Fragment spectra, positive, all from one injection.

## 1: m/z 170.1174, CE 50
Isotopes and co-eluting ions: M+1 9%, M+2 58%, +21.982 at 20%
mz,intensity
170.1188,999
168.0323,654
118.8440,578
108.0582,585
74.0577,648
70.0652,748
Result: Composition C9H16NO2+; not identified further. Eluted at 469 s.

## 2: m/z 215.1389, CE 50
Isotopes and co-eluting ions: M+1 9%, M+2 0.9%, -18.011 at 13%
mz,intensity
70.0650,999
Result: Likely H-Pro-Val-OH, CC(C)C(NC(=O)C1CCCN1)C(=O)O or a close isomer (C10H18N2O3, [M+H]+). (p = 0.78). Eluted at 470 s.
Chance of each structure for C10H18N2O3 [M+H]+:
  H-Pro-Val-OH, CC(C)C(NC(=O)C1CCCN1)C(=O)O (0.78)
  other (0.22)
Peak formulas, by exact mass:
  70.0650 C4H8N+ (loss of C6H11NO3)

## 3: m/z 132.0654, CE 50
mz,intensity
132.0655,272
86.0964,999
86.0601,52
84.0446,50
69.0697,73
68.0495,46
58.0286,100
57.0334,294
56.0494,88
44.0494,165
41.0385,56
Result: Composition C5H10NO3+; not identified further. Some main peaks are unassigned, so the spectrum may be mixed. The spectrum may be mixed. Eluted at 470 s.

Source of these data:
Acquired on: Thermo Orbitrap Exploris 240
Sample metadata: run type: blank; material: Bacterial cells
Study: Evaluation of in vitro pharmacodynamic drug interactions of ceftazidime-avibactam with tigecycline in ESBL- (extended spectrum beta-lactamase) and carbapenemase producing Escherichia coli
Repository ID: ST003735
